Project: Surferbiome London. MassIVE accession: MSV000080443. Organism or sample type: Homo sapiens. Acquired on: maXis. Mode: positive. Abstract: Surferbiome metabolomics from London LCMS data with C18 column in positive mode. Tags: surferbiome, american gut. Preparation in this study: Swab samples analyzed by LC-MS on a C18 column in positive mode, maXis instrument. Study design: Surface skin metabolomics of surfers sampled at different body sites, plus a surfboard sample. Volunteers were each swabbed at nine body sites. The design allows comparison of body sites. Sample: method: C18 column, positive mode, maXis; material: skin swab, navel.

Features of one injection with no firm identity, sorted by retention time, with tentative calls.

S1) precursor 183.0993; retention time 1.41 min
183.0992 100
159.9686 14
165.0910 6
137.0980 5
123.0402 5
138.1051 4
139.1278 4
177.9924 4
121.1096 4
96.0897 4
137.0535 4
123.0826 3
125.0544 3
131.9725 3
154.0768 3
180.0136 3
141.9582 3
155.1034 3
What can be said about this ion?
Best ion formula, uncertain: C6H11N6O+. This scan alone may not settle the call.

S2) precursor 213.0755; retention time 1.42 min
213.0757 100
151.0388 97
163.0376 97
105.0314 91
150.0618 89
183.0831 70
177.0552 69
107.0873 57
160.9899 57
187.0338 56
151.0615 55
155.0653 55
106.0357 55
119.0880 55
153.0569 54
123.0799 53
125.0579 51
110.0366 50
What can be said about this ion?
Best ion formula, uncertain: C10H13O5+. Some main peaks are unassigned, so the spectrum may be mixed.

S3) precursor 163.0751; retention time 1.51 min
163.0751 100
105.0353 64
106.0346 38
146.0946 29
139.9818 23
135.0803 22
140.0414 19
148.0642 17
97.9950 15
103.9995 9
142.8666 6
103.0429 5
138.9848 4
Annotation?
Composition C10H11O2+; not identified further. This scan alone may not settle the call. Some main peaks are unassigned, so the spectrum may be mixed.

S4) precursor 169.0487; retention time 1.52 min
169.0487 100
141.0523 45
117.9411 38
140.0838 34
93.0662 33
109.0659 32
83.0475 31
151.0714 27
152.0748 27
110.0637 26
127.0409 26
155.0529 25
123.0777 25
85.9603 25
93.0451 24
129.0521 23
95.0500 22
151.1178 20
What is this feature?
Best ion formula, uncertain: C8H9O4+. This scan alone may not settle the call. Some main peaks are unassigned, so the spectrum may be mixed.

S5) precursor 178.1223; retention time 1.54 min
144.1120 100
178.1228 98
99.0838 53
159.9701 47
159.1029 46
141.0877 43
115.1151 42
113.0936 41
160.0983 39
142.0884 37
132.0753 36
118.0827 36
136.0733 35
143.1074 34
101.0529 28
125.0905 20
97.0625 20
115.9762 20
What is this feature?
Best ion formula, uncertain: C11H16NO+. This scan alone may not settle the call. Some main peaks are unassigned, so the spectrum may be mixed.

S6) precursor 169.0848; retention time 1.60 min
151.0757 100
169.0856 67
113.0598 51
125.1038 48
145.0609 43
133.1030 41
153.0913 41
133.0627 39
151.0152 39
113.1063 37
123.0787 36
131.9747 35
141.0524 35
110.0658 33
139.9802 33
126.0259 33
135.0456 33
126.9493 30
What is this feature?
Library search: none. No confident formula. Precursor loses C2H4 to 141.0524, 2 H2O to 133.0627, CH2O2 to 123.0787. Small ions: 153.0913 C9H13O2+, 151.0757 C9H11O2+, 113.0598 C6H9O2+.

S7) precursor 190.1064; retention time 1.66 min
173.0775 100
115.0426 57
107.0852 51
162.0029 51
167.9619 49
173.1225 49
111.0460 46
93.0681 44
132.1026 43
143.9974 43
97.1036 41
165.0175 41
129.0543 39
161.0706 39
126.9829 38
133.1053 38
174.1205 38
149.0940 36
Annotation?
Composition C8H16NO4+; not identified further. This scan alone may not settle the call. Some main peaks are unassigned, so the spectrum may be mixed.

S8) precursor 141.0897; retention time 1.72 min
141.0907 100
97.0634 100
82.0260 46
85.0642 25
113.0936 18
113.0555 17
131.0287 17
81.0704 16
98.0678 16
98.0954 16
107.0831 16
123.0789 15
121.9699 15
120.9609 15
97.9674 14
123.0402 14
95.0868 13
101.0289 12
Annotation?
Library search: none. No confident formula. Precursor loses H2O to 123.0789, CO to 113.0936. Small ions: 81.0704 C6H9+.

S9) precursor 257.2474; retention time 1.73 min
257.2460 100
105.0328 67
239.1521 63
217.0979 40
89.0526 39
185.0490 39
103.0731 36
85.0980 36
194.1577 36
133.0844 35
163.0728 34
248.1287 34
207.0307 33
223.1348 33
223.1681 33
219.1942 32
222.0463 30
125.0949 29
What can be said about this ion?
Best ion formula, uncertain: C16H33O2+. Some main peaks are unassigned, so the spectrum may be mixed.

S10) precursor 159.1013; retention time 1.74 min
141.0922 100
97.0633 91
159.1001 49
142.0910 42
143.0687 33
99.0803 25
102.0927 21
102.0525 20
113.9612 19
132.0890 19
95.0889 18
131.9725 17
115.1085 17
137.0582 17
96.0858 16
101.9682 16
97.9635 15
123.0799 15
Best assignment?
Best ion formula, uncertain: C8H15O3+. Some main peaks are unassigned, so the spectrum may be mixed.

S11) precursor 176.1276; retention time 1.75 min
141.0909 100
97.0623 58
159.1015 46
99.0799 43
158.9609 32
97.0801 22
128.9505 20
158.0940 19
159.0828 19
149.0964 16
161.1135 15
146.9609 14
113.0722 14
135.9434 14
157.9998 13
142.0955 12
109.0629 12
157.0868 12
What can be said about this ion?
Composition C8H18NO3+; not identified further.

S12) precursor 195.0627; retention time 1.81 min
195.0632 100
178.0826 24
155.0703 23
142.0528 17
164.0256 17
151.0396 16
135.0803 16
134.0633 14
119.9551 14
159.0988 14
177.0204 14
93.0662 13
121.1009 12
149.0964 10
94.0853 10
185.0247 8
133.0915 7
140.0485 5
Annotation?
Best ion formula, uncertain: C8H12NaO4+. Another ion of the same compound would help confirm this.

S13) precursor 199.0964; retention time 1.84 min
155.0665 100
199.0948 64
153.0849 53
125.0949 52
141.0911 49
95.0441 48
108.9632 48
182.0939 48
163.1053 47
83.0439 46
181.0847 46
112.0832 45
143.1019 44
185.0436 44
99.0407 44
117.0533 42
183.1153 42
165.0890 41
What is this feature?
Best ion formula, uncertain: C10H15O4+. Some main peaks are unassigned, so the spectrum may be mixed.

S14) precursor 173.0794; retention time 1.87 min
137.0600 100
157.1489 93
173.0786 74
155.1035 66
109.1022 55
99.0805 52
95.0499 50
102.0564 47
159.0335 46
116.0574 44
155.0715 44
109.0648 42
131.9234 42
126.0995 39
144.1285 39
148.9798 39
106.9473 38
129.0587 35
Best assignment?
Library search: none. No confident formula. Small ions: 109.0648 C7H9O+, 99.0805 C6H11O+.

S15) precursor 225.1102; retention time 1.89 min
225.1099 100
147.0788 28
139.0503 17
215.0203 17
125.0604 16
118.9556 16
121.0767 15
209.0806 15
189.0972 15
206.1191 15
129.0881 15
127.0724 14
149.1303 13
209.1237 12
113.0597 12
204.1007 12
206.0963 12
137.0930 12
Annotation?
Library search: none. No confident formula. Small ions: 113.0597 C6H9O2+.

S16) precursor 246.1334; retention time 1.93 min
132.0280 100 C4H6NO4+ loss of C7H14O
246.1343 70 precursor
200.1289 30
102.0526 22
211.1316 18
183.1080 11
211.0950 11 C11H15O4+ loss of H2O + NH3
202.0784 10
109.0609 9
119.1098 9
147.1129 9
206.0539 9
229.1388 9
229.8178 9
133.0311 9
116.0384 8
209.1557 8
168.1296 8
What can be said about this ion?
Best ion formula, uncertain: C11H20NO5+. Class: Carboxylic acids and derivatives. Estimated probability 0.57.

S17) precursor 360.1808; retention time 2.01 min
163.0747 100 C10H11O2+ loss of C10H15NO3
105.0329 26 C7H5O+
164.0781 22
199.0631 8
181.0513 7
145.1279 6
121.0396 5
309.1330 5
176.0774 5
132.1026 5
162.1825 5
163.1070 5
149.0611 5
243.1161 4 C19H15+ loss of CH11NO5
163.0266 4
196.1793 4
239.0789 4
159.0260 4
What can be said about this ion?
Best ion formula, uncertain: C20H26NO5+. Estimated probability 0.86.

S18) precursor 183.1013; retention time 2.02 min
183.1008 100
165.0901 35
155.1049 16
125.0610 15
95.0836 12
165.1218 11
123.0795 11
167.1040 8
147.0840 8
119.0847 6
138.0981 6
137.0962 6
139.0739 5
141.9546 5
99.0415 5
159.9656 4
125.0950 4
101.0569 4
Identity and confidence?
Composition C10H15O3+; not identified further.

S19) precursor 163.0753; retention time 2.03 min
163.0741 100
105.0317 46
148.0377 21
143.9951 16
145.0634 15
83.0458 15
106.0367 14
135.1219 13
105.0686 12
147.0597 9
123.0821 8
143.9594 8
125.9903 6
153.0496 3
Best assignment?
C10H11O2+; most likely C10H10O2 as [M+H]+. No structure assigned.

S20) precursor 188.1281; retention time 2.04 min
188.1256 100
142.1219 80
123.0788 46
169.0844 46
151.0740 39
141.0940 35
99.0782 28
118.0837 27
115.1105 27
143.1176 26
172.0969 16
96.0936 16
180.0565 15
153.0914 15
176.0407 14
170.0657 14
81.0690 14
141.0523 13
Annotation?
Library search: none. No confident formula. Precursor loses CH2O2 to 142.1219. Small ions: 172.0969 C8H14NO3+, 143.1176 C7H15N2O+, 81.0690 C6H9+.

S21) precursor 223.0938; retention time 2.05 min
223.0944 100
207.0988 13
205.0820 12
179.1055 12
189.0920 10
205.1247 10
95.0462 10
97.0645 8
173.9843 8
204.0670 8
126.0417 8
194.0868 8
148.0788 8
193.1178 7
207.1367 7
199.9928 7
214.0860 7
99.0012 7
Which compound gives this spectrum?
Best ion formula, uncertain: C10H16NaO4+. This scan alone may not settle the call.

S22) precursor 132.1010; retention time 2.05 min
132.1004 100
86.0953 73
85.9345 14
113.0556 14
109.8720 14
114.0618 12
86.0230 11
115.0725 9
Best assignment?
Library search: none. No confident formula. Precursor loses CH2O2 to 86.0953. Small ions: 86.0953 C5H12N+. Possible markers: 86.0953 (leucine or isoleucine immonium).

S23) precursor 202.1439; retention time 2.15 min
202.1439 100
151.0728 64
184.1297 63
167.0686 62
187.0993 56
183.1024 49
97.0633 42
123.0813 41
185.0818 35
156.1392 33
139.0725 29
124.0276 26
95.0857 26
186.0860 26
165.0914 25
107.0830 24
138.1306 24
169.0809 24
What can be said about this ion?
Composition C10H20NO3+; not identified further. Some main peaks are unassigned, so the spectrum may be mixed.

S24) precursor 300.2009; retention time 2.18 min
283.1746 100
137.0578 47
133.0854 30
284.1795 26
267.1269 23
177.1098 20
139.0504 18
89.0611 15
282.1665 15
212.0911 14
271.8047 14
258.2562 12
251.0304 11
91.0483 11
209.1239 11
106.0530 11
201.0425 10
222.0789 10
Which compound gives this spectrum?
Best ion formula, uncertain: C12H30NO7+. This scan alone may not settle the call. Some main peaks are unassigned, so the spectrum may be mixed.

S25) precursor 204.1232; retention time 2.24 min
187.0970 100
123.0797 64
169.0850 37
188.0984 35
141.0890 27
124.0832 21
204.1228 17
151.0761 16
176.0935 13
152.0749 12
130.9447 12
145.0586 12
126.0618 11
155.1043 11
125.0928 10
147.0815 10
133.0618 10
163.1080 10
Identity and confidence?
Composition C9H18NO4+; not identified further.
